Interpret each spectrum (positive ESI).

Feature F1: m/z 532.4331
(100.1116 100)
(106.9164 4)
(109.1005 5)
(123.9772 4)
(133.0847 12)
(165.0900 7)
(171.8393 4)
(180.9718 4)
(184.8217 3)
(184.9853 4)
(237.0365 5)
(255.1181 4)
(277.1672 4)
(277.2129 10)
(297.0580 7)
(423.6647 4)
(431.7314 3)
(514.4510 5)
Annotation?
Formula candidates: C33H58NO4+, score 0.36. Small ions: 109.1005 C8H13+, 100.1116 C6H14N+. Elutes at 85.6 min.

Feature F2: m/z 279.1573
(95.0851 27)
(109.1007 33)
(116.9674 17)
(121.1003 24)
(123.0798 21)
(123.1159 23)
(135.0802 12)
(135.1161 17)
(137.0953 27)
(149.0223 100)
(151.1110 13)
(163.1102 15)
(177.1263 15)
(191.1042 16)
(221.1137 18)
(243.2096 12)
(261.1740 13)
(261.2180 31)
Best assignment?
Ion C16H23O4+, likely [M+H]+ of C16H22O4; structure open. Elutes at 85.7 min.
Structure candidates for C16H22O4 [M+H]+, most likely first: 0.20 Dibutyl phthalate, CCCCOC(=O)c1ccccc1C(=O)OCCCC; 0.11 Diisobutyl phthalate, CC(C)COC(=O)c1ccccc1C(=O)OCC(C)C; 0.06 MEHP, CCCCC(CC)COC(=O)c1ccccc1C(=O)O; 0.04 Octyl hydrogen phthalate, CCCCCCCCOC(=O)c1ccccc1C(=O)O; 0.59 other
Peaks: m/z 95.0851 C7H11+ (loss of C9H12O4); m/z 109.1007 C8H13+ (loss of C8H10O4); m/z 121.1003 C9H13+ (loss of C7H10O4); m/z 123.0798 C8H11O+ (loss of C8H12O3); m/z 123.1159 C9H15+ (loss of C7H8O4); m/z 135.0802 C9H11O+ (loss of C7H12O3); m/z 135.1161 C10H15+ (loss of C6H8O4); m/z 137.0953 C9H13O+ (loss of C7H10O3); m/z 149.0223 C8H5O3+ (loss of C8H18O); m/z 151.1110 C10H15O+ (loss of C6H8O3); m/z 163.1102 C11H15O+ (loss of C5H8O3); m/z 177.1263 C12H17O+ (loss of C4H6O3)

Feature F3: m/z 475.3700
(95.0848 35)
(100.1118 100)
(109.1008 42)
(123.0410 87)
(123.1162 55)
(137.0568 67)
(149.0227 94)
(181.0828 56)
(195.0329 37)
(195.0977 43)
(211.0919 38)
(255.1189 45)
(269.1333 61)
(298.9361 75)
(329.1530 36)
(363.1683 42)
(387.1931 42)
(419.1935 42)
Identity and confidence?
Small ions: 123.1162 C9H15+, 109.1008 C8H13+, 100.1118 C6H14N+, 95.0848 C7H11+. Elutes at 85.7 min.

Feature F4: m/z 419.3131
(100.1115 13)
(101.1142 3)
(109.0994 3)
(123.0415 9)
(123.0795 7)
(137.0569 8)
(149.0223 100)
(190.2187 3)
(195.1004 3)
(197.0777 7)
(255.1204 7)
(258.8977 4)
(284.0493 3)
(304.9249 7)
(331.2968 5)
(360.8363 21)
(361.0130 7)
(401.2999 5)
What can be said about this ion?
[M+H]+ of C26H42O4; a weak lead is Diisononyl phthalate, CC(C)CCCCCCOC(=O)c1ccccc1C(=O)OCCCCCCC(C)C or something close to it. Elutes at 85.8 min.
Structure candidates for C26H42O4 [M+H]+, most likely first: 0.50 Diisononyl phthalate, CC(C)CCCCCCOC(=O)c1ccccc1C(=O)OCCCCCCC(C)C; 0.50 other
Peaks: m/z 123.0795 C8H11O+; m/z 149.0223 C8H5O3+; m/z 331.2968 C23H39O+ (loss of C3H4O3)

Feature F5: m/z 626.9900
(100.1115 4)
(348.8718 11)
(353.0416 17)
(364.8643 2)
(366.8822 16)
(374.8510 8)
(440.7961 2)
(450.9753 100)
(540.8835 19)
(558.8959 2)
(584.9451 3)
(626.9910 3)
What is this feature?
Likely inorganic or metal-containing ion. Elutes at 86.2 min.

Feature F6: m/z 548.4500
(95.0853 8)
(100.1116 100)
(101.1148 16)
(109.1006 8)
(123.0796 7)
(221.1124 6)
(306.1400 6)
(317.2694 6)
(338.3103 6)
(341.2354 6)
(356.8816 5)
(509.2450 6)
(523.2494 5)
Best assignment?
Formula candidates: C30H62NO7+, score 0.09. Small ions: 123.0796 C8H11O+, 109.1006 C8H13+, 100.1116 C6H14N+, 95.0853 C7H11+. Elutes at 86.2 min.

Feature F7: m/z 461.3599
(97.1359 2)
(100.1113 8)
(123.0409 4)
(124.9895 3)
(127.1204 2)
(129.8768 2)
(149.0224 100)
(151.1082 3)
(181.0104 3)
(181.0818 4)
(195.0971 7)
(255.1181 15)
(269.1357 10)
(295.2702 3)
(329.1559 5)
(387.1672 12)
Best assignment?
Ion C29H49O4+, likely [M+H]+ of C29H48O4; structure open. This scan alone may not settle the call. Elutes at 86.4 min.
Structure candidates for C29H48O4 [M+H]+, most likely first: 0.13 1-O-decyl 2-O-undecyl benzene-1,2-dicarboxylate, CCCCCCCCCCCOC(=O)c1ccccc1C(=O)OCCCCCCCCCC; 0.08 2-henicosoxycarbonylbenzoic acid, CCCCCCCCCCCCCCCCCCCCCOC(=O)c1ccccc1C(=O)O; 0.79 other
Peaks: m/z 149.0224 C8H5O3+

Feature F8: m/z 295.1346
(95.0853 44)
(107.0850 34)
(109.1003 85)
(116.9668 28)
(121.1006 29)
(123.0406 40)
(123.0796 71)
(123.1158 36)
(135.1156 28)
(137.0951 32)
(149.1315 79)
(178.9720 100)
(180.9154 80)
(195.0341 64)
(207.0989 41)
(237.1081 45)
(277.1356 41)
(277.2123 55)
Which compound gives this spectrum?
Small ions: 149.1315 C11H17+, 137.0951 C9H13O+, 135.1156 C10H15+, 123.1158 C9H15+, 123.0796 C8H11O+, 121.1006 C9H13+, 109.1003 C8H13+, 107.0850 C8H11+, 95.0853 C7H11+. Elutes at 86.4 min.

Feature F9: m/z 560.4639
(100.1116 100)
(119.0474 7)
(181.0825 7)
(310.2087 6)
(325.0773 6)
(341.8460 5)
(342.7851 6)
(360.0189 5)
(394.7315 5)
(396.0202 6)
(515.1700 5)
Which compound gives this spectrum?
Best ion formula, uncertain: C35H62NO4+. Elutes at 86.4 min.
Peaks: m/z 100.1116 C6H14N+

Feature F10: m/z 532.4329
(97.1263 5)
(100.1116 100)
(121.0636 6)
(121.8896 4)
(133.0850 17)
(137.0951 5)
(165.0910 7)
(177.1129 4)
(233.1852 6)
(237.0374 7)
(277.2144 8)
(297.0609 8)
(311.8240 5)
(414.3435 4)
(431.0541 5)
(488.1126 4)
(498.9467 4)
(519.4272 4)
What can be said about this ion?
Best ion formula, uncertain: C33H58NO4+. This scan alone may not settle the call. Elutes at 86.5 min.
Peaks: m/z 100.1116 C6H14N+; m/z 121.0636 C8H9O+; m/z 137.0951 C9H13O+; m/z 165.0910 C10H13O2+; m/z 277.2144 C18H29O2+

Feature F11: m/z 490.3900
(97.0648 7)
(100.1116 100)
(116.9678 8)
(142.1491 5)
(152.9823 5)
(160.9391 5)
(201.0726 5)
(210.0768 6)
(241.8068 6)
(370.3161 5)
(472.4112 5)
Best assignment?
Formula candidates: C27H56NO4S+, score 0.10. Small ions: 100.1116 C6H14N+, 97.0648 C6H9O+. Elutes at 86.6 min.

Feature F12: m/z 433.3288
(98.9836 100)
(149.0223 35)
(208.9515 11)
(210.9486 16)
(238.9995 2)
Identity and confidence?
Best ion formula, uncertain: C27H45O4+. Much of the strong signal is not assigned to this ion. Elutes at 86.8 min.

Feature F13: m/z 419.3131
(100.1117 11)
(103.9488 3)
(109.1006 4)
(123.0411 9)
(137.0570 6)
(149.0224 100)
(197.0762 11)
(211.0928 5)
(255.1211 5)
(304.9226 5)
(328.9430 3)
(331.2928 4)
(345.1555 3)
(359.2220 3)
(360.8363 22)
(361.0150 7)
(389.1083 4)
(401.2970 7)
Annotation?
Best ion formula, uncertain: C26H43O4+. Elutes at 86.8 min.
Peaks: m/z 109.1006 C8H13+; m/z 149.0224 C8H5O3+

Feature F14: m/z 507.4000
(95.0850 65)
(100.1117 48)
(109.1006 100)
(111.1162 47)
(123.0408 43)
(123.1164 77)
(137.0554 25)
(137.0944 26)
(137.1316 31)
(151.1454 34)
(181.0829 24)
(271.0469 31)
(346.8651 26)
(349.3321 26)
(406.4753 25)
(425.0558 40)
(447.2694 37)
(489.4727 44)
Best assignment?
Small ions: 137.1316 C10H17+, 123.1164 C9H15+, 111.1162 C8H15+, 109.1006 C8H13+, 100.1117 C6H14N+, 95.0850 C7H11+. Elutes at 87.1 min.

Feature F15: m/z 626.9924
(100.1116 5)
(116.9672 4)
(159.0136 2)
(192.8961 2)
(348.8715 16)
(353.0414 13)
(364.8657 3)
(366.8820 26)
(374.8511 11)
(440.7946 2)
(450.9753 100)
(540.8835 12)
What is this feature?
Likely inorganic or metal-containing ion. Elutes at 87.2 min.

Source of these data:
Source: Mus musculus
MS platform: LTQ Orbitrap Velos
Sample metadata: treatment: mock infection (PBS); method: lipidomics LC-MS/MS positive mode, LTQ Orbitrap Velos; time: 2 days; material: lung
Study: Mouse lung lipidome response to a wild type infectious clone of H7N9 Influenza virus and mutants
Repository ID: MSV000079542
